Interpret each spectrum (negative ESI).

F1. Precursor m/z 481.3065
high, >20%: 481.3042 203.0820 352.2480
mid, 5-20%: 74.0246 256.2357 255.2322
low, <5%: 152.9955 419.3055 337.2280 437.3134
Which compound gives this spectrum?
C29H41N2O4-; most likely C29H42N2O4 as [M-H]-. No structure assigned. Likely class: Carboxylic acids and derivatives. RT 5.6 min. Collision energy 30.
Fragment ions: 74.0246 C2H4NO2- | 203.0820 C11H11N2O2- | 255.2322 C16H31O2- | 337.2280 C22H29N2O- (C7H12O3 lost) | 352.2480 C20H34NO4- (C9H7N lost) | 419.3055 C28H39N2O- (CH2O3 lost) | 481.3042 precursor

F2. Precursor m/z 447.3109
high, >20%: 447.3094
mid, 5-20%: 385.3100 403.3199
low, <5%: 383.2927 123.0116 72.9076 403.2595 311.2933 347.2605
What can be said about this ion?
Ion formula probably C27H43O5-. Another ion of the same compound would help confirm this. RT 5.7 min. Collision energy 30.
Fragment ions: 385.3100 C26H41O2- (CH2O3 lost) | 403.3199 C26H43O3- (CO2 lost) | 447.3094 precursor

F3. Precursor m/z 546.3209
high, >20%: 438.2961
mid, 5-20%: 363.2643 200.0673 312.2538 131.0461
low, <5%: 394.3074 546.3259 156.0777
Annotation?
Tentative formulas, best first: C26H48N3O7S- (score 0.35, explains 93%). RT 5.7 min. Collision energy 30.

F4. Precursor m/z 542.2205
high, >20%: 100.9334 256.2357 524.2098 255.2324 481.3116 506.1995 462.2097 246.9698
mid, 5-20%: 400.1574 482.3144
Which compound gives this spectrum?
Losses from the precursor: H2O to 524.2098, 2 H2O to 506.1995. RT 5.7 min. Collision energy 30.

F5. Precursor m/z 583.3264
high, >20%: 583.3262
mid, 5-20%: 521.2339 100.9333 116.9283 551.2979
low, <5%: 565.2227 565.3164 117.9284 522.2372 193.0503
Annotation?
Ion formula probably C34H47O8-. Another ion of the same compound would help confirm this. RT 5.7 min. Collision energy 30.

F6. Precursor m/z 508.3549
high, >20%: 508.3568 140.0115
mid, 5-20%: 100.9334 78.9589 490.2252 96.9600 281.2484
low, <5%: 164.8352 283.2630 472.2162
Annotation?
Tentatively CC(C)CCCC(C)C1CCC2C3CC=C4CC(OP(=O)(O)OCCN)CCC4(C)C3CCC12C (C29H52NO4P, [M-H]-). This scan alone may not settle the call. RT 5.7 min. Collision energy 30.
Fragment ions: 78.9589 O3P- | 140.0115 C2H7NO4P- | 508.3568 precursor
Structure candidates for C29H52NO4P [M-H]-, most likely first: CC(C)CCCC(C)C1CCC2C3CC=C4CC(OP(=O)(O)OCCN)CCC4(C)C3CCC12C, p=53% | not listed, p=47%

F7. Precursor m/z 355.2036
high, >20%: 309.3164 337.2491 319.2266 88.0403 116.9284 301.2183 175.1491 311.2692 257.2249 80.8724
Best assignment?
C20H32ClO3-; most likely C20H32O3 as [M+Cl]-. No structure assigned. RT 5.8 min. Collision energy 30.

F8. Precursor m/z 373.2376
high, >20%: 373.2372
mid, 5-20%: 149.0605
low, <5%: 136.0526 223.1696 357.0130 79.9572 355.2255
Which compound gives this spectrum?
Tentatively CC(=CCCC1(C)CCc2cc(O)c(C)c(C)c2O1)CCCC(C)C(=O)O (C23H34O4, [M-H]-). RT 5.8 min. Collision energy 30.
Fragment ions: 136.0526 C8H8O2-• | 149.0605 C9H9O2- | 223.1696 C14H23O2- (C9H10O2 lost) | 373.2372 precursor
Structure candidates for C23H34O4 [M-H]-, most likely first: CC(=CCCC1(C)CCc2cc(O)c(C)c(C)c2O1)CCCC(C)C(=O)O, p=53% | not listed, p=47%

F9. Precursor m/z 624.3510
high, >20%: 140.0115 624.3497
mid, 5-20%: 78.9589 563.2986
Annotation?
Ion formula probably C29H55NO11P-. RT 5.8 min. Collision energy 30.
Fragment ions: 78.9589 O3P- | 140.0115 C2H7NO4P- | 563.2986 C27H48O10P- (C2H7NO lost) | 624.3497 precursor

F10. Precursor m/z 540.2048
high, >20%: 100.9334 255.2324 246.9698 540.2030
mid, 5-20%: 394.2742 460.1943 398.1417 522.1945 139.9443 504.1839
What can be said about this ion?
Losses from the precursor: H2O to 522.1945, 2 H2O to 504.1839. RT 5.8 min. Collision energy 30.

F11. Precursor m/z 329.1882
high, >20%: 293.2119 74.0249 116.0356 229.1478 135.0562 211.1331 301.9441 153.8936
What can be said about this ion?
The ion is C18H30ClO3-. Another ion of the same compound would help confirm this. RT 5.8 min. Collision energy 30.

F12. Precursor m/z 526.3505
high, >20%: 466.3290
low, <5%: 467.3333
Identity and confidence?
Ion formula probably C25H53NO8P-. RT 5.8 min. Collision energy 30.
Fragment ions: 466.3290 C23H49NO6P- (C2H4O2 lost)

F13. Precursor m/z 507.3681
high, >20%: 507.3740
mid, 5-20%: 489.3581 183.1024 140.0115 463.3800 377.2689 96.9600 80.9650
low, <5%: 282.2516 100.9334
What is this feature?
Losses from the precursor: H2O to 489.3581. RT 5.8 min. Collision energy 30.

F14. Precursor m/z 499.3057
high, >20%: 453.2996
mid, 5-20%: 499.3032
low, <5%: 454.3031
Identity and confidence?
Ion formula probably C30H43O6-. RT 5.8 min. Collision energy 30.
Fragment ions: 453.2996 C29H41O4- (CH2O2 lost) | 499.3032 precursor

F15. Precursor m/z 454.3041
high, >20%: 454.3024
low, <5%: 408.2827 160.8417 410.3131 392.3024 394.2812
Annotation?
Ion formula probably C29H41O4-. The selected precursor is its M+1 isotope peak. RT 5.8 min. Collision energy 30.

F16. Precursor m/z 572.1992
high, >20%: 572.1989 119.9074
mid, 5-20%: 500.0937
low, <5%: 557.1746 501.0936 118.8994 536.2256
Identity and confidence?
The ion is C30H31ClN7OS-. RT 5.9 min. Collision energy 30.

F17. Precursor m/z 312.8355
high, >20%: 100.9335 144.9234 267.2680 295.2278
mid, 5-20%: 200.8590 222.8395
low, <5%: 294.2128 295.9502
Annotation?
Likely inorganic or metal-containing ion. The spectrum may be mixed. RT 5.9 min. Collision energy 30.

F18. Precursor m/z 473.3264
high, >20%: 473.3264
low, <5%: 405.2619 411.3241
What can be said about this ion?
Ion formula probably C29H45O5-. May be an in-source fragment. RT 6.0 min. Collision energy 30.

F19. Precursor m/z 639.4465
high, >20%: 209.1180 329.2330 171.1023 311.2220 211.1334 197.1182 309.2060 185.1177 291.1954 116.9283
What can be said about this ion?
Ion formula probably C36H63O9-. RT 6.0 min. Collision energy 30.
Fragment ions: 171.1023 C9H15O3- | 185.1177 C10H17O3- | 197.1182 C11H17O3- | 209.1180 C12H17O3- | 211.1334 C12H19O3- | 291.1954 C18H27O3- | 309.2060 C18H29O4- | 311.2220 C18H31O4- | 329.2330 C18H33O5-

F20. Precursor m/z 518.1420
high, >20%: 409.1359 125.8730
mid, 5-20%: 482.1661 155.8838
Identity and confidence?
Tentative formulas, best first: C22H29ClNO11- (score 0.11, explains 55%). RT 6.0 min. Collision energy 30.

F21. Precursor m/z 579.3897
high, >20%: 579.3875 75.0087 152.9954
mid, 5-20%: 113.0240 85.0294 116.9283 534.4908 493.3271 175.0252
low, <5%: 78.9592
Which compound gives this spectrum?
Ion formula probably C33H55O8-. RT 6.0 min. Collision energy 30.

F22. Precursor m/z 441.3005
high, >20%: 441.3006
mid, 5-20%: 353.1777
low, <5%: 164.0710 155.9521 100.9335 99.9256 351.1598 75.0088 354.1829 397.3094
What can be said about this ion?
Fragments with one fitting formula: 75.0088 C2H3O3-. RT 6.0 min. Collision energy 30.

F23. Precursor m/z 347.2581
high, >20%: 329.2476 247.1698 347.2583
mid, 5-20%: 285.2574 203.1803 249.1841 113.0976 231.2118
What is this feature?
A weak lead: FA 22:4;O, C22H36O3, [M-H]-. RT 6.0 min. Collision energy 30.
Fragment ions: 113.0976 C7H13O- | 203.1803 C15H23- (C7H12O3 lost) | 231.2118 C17H27- (C5H8O3 lost) | 247.1698 C16H23O2- (C6H12O lost) | 285.2574 C21H33- (CH2O3 lost) | 329.2476 C22H33O2- (H2O lost) | 347.2583 precursor

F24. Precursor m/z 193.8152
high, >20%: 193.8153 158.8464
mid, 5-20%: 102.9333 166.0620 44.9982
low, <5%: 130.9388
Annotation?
Likely inorganic or metal-containing ion. RT 6.0 min. Collision energy 30.

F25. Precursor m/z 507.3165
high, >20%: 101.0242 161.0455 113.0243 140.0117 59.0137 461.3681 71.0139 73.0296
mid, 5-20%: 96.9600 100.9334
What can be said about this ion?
Ion formula probably C25H47O10-. RT 6.0 min. Collision energy 30.
Fragment ions: 59.0137 C2H3O2- | 71.0139 C3H3O2- | 73.0296 C3H5O2- | 101.0242 C4H5O3- | 113.0243 C5H5O3- | 140.0117 C6H4O4-• | 161.0455 C6H9O5-

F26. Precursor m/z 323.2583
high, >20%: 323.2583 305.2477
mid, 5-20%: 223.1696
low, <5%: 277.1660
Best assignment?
Likely the lipid FA 20:2;O (C20H36O3, [M-H]-). RT 6.0 min. Collision energy 30.
Fragment ions: 223.1696 C14H23O2- (C6H12O lost) | 305.2477 C20H33O2- (H2O lost) | 323.2583 precursor

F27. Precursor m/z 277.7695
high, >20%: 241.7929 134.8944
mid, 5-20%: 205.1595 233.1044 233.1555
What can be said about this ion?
Likely inorganic or metal-containing ion. RT 6.1 min. Collision energy 30.

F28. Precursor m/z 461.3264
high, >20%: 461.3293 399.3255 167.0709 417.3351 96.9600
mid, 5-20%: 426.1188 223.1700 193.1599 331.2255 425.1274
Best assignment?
No confident match or formula. RT 6.1 min. Collision energy 30.

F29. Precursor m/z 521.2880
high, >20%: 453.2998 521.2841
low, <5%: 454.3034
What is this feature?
Ion formula probably C30H42NaO6-. Another ion of the same compound would help confirm this. RT 6.1 min. Collision energy 30.
Fragment ions: 453.2998 C29H41O4- (CHNaO2 lost) | 521.2841 precursor

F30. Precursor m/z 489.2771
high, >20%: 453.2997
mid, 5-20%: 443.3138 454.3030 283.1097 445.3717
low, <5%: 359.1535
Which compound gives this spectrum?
C29H42ClO4-; most likely C29H42O4 as [M+Cl]-. No structure assigned. Another ion of the same compound would help confirm this. RT 6.1 min. Collision energy 30.
Fragment ions: 283.1097 C15H20ClO3- | 453.2997 C29H41O4- (HCl lost)

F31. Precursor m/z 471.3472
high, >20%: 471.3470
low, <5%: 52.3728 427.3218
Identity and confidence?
Ion formula probably C30H47O4-. This scan alone may not settle the call. RT 6.2 min. Collision energy 30.

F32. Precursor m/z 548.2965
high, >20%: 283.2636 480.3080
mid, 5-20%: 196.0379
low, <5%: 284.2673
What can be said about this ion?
Tentative formulas, best first: C28H42N3O8- (score 0.53, explains 78%). The first would be C28H43N3O8 as [M-H]-. RT 6.2 min. Collision energy 30.

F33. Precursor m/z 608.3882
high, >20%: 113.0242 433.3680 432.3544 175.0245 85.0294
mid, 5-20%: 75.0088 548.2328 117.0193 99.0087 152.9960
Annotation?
The ion is C34H55O9-. The selected precursor is its M+1 isotope peak. RT 6.2 min. Collision energy 30.

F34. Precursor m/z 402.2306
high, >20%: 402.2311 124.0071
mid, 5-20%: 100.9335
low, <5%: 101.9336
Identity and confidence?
Ion formula probably C20H36NO5S-. Likely class: Fatty Acyls. RT 6.3 min. Collision energy 30.
Fragment ions: 124.0071 C2H6NO3S- | 402.2311 precursor

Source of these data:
Organism: Mus musculus
Acquired on: Thermo Orbitrap Exploris 120
Study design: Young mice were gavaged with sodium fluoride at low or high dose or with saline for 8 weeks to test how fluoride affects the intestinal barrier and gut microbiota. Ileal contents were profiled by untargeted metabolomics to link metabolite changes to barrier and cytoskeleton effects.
Material: ileal contents
Extract: 80% methanol-water
Dose: 24 mg/kg
Treatment: sodium fluoride (gavage)
Strain: C57BL/6J
Time: 8 weeks
Dataset: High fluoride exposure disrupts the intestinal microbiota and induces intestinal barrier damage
